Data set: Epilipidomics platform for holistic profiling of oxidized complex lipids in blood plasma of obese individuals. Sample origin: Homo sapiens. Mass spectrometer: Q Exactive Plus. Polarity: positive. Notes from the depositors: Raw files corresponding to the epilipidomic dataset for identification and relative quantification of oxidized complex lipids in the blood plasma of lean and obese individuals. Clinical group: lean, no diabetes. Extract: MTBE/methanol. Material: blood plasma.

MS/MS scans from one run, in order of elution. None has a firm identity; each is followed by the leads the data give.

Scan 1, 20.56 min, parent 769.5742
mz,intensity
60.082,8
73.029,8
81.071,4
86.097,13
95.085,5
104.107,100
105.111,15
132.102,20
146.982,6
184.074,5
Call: Low-mass fragments fit 132.102 C6H14NO2+, 104.107 C5H14NO+, 86.097 C5H12N+, 73.029 C3H5O2+. Commonly read as 104.107 (choline), though other structures fit.

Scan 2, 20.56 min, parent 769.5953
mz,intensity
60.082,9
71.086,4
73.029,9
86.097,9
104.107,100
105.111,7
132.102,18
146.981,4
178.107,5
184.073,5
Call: Low-mass fragments fit 132.102 C6H14NO2+, 104.107 C5H14NO+, 86.097 C5H12N+. Commonly read as 104.107 (choline), though other structures fit.

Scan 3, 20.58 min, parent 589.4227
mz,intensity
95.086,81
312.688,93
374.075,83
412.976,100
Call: Ion formula probably C32H62O7P+. A better scan would help confirm this.

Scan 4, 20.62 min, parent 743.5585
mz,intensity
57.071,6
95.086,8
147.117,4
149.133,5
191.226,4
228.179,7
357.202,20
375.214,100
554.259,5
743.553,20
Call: Low-mass fragments fit 149.133 C11H17+, 95.086 C7H11+.

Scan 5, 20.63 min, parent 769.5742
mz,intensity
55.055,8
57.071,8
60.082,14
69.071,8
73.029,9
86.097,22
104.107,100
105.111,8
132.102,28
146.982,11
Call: Low-mass fragments fit 132.102 C6H14NO2+, 104.107 C5H14NO+, 86.097 C5H12N+, 73.029 C3H5O2+, 69.071 C5H9+. Commonly read as 104.107 (choline), 86.097 (leucine or isoleucine immonium), though other structures fit.

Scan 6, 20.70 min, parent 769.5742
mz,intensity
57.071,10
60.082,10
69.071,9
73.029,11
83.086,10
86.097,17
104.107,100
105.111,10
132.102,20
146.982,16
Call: Low-mass fragments fit 132.102 C6H14NO2+, 104.107 C5H14NO+, 86.097 C5H12N+, 83.086 C6H11+, 73.029 C3H5O2+, 69.071 C5H9+. Commonly read as 104.107 (choline), though other structures fit.

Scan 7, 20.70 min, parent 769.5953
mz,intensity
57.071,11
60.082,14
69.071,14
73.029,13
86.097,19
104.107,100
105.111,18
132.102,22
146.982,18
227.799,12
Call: Low-mass fragments fit 104.107 C5H14NO+, 86.097 C5H12N+, 73.029 C3H5O2+. Commonly read as 104.107 (choline), though other structures fit.

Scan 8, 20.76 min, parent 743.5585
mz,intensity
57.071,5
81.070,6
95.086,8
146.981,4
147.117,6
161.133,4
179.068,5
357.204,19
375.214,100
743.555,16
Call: Low-mass fragments fit 95.086 C7H11+, 81.070 C6H9+.

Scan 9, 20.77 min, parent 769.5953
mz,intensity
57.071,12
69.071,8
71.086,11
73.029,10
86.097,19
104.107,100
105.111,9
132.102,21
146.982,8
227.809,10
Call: Low-mass fragments fit 132.102 C6H14NO2+, 104.107 C5H14NO+, 86.097 C5H12N+. Commonly read as 104.107 (choline), 86.097 (leucine or isoleucine immonium), though other structures fit.

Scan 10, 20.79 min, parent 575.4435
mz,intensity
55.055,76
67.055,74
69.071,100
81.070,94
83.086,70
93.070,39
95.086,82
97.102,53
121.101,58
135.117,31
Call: Ranked ion formulas (unconfirmed): C32H64O6P+, score 0.48. Low-mass fragments fit 121.101 C9H13+, 97.102 C7H13+, 95.086 C7H11+, 93.070 C7H9+, 83.086 C6H11+, 81.070 C6H9+, 69.071 C5H9+.

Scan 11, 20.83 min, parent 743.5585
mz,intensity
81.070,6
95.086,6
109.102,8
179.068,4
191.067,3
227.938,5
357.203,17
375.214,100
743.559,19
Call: Low-mass fragments fit 109.102 C8H13+, 95.086 C7H11+, 81.070 C6H9+.

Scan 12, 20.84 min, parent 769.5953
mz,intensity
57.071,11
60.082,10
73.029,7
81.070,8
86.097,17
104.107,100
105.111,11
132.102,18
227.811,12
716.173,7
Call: Low-mass fragments fit 132.102 C6H14NO2+, 104.107 C5H14NO+, 86.097 C5H12N+, 81.070 C6H9+, 73.029 C3H5O2+. Commonly read as 104.107 (choline), 86.097 (leucine or isoleucine immonium), though other structures fit.

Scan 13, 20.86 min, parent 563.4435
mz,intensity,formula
67.055,7,C5H7+
69.071,10,C5H9+
81.071,9,C6H9+
83.086,8,C6H11+
95.086,9,C7H11+
109.101,9,C8H13+
121.101,7,C9H13+
135.117,8,C10H15+
195.099,100,C9H16NaO3+
563.442,15,precursor
Call: Ion formula probably C36H60NaO3+. (p = 0.61).
Possible structures for C36H60O3 [M+Na]+ (probability): CC(C)CCCC(C)C1CCC2C3CC=C4CC(OC(=O)CCCCCCCC=O)CCC4(C)C3CCC12C, p=0.34 | CC(=O)CCCCCCC(=O)OC1CCC2(C)C(=CCC3C2CCC2(C)C(C(C)CCCC(C)C)CCC32)C1, p=0.07 | something else, p=0.59

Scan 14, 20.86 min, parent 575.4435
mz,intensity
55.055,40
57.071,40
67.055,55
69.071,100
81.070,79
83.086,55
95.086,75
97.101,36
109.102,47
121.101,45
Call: Ranked ion formulas (unconfirmed): C32H64O6P+, score 0.52. If right, neutral C32H63O6P, [M+H]+. Assuming C32H64O6P+: assigned ions: 121.101 C9H13+, 109.102 C8H13+, 97.101 C7H13+, 95.086 C7H11+, 83.086 C6H11+, 81.070 C6H9+, 69.071 C5H9+, 67.055 C5H7+, 57.071 C4H9+, 55.055 C4H7+.

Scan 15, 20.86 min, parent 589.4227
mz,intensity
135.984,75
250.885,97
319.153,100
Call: Ion formula probably C32H62O7P+. A better scan would help confirm this.

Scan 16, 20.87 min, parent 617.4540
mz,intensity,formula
55.055,42,C4H7+
67.055,69,C5H7+
69.071,79,C5H9+
81.071,70,C6H9+
83.086,54,C6H11+
95.086,100,C7H11+
109.101,35,C8H13+
139.081,32,
201.764,33,
450.677,37,
Call: A weak lead: PA 31:0, C34H67O8P, [M+H-H2O]+. A better scan would help confirm this. (p = 0.67)

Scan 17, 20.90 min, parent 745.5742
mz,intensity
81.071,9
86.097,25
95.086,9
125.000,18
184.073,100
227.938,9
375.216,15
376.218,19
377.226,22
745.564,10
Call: Low-mass fragments fit 95.086 C7H11+, 86.097 C5H12N+, 81.071 C6H9+.

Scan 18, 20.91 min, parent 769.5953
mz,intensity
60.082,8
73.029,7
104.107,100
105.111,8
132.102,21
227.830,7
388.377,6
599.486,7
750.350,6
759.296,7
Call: Low-mass fragments fit 104.107 C5H14NO+. Commonly read as 104.107 (choline), though other structures fit.

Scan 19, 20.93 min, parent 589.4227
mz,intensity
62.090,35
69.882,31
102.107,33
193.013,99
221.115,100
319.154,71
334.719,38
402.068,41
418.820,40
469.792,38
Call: Ion formula probably C32H62O7P+. A better scan would help confirm this.

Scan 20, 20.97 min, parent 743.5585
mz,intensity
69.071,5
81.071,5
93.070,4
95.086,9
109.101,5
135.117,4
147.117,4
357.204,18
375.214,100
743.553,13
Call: Low-mass fragments fit 95.086 C7H11+, 81.071 C6H9+.

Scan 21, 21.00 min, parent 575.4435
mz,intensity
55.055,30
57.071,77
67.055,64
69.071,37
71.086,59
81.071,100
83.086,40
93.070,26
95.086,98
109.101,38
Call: Low-mass fragments fit 109.101 C8H13+, 95.086 C7H11+, 93.070 C7H9+, 83.086 C6H11+, 81.071 C6H9+, 71.086 C5H11+, 69.071 C5H9+, 67.055 C5H7+.

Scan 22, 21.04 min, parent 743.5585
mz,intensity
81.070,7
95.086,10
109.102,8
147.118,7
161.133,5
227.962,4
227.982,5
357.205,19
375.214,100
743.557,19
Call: Low-mass fragments fit 147.118 C11H15+, 109.102 C8H13+, 95.086 C7H11+, 81.070 C6H9+.

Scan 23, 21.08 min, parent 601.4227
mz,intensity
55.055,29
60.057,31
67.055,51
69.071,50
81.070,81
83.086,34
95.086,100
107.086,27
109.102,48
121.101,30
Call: Low-mass fragments fit 109.102 C8H13+, 107.086 C8H11+, 95.086 C7H11+, 83.086 C6H11+, 81.070 C6H9+.

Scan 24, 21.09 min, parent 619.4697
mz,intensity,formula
76.945,40,
81.070,100,C6H9+
83.086,48,C6H11+
97.102,39,C7H13+
109.102,38,C8H13+
251.125,57,
268.099,38,
335.998,41,
Call: A weak lead: PA O-31:1, C34H67O7P, [M+H]+. (p = 0.63)

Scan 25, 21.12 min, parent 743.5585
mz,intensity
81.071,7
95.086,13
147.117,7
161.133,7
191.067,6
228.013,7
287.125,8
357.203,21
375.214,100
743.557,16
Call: Ion formula probably C47H76NaO5+.

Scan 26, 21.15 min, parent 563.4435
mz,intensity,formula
69.071,4,C5H9+
81.071,4,C6H9+
95.086,9,C7H11+
105.070,4,
109.102,4,C8H13+
135.117,4,C10H15+
147.117,6,C11H15+
161.133,4,C12H17+
195.099,100,C9H16NaO3+
563.444,16,precursor
Call: Ion formula probably C36H60NaO3+. Class: Steroids and steroid derivatives. (p = 0.61).
Possible structures for C36H60O3 [M+Na]+ (probability): CC(C)CCCC(C)C1CCC2C3CC=C4CC(OC(=O)CCCCCCCC=O)CCC4(C)C3CCC12C, p=0.34 | CC(=O)CCCCCCC(=O)OC1CCC2(C)C(=CCC3C2CCC2(C)C(C(C)CCCC(C)C)CCC32)C1, p=0.07 | something else, p=0.59

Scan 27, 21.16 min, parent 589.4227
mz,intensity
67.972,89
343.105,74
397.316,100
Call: Ion formula probably C32H62O7P+. A better scan would help confirm this.

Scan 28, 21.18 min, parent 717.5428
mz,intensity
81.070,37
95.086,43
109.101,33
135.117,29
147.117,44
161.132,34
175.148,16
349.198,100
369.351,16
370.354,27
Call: Low-mass fragments fit 135.117 C10H15+, 109.101 C8H13+, 95.086 C7H11+, 81.070 C6H9+.

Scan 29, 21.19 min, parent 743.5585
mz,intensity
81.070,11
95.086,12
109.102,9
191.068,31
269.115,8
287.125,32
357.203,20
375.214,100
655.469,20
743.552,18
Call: Ion formula probably C47H76NaO5+.

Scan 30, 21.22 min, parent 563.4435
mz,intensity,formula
57.071,9,C4H9+
81.071,11,C6H9+
95.086,11,C7H11+
109.101,7,C8H13+
147.116,6,
149.096,5,C10H13O+
161.133,8,C12H17+
195.099,100,C9H16NaO3+
209.117,6,C12H17O3+
563.445,14,precursor
Call: Ion formula probably C36H60NaO3+. Class: Steroids and steroid derivatives. (p = 0.61).
Possible structures for C36H60O3 [M+Na]+ (probability): CC(C)CCCC(C)C1CCC2C3CC=C4CC(OC(=O)CCCCCCCC=O)CCC4(C)C3CCC12C, p=0.34 | CC(=O)CCCCCCC(=O)OC1CCC2(C)C(=CCC3C2CCC2(C)C(C(C)CCCC(C)C)CCC32)C1, p=0.07 | something else, p=0.59

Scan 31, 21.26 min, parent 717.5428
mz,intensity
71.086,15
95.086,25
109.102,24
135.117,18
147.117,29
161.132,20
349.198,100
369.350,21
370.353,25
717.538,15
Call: Low-mass fragments fit 109.102 C8H13+, 95.086 C7H11+, 71.086 C5H11+.

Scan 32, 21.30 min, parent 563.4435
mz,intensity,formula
57.071,29,C4H9+
69.071,24,C5H9+
71.086,21,C5H11+
81.071,28,C6H9+
83.086,16,C6H11+
95.086,38,C7H11+
97.102,20,C7H13+
109.101,22,C8H13+
195.099,100,C9H16NaO3+
362.142,15,
Call: Likely formula C36H60O3 ([M+Na]+, ion C36H60NaO3+). Class: Steroids and steroid derivatives. A better scan would help confirm this. (p = 0.74).
Possible structures for C36H60O3 [M+Na]+ (probability): CC(=O)CCCCCCC(=O)OC1CCC2(C)C(=CCC3C2CCC2(C)C(C(C)CCCC(C)C)CCC32)C1, p=0.12 | CC(C)CCCC(C)C1CCC2C3CC=C4CC(OC(=O)CCCCCCCC=O)CCC4(C)C3CCC12C, p=0.11 | something else, p=0.77

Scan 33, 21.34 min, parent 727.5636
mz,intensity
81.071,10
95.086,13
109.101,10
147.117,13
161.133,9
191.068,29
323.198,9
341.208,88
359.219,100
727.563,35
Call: Ion formula probably C47H76NaO4+.

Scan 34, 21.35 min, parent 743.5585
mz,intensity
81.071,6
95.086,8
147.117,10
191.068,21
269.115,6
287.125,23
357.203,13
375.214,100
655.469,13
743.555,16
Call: Ion formula probably C47H76NaO5+.
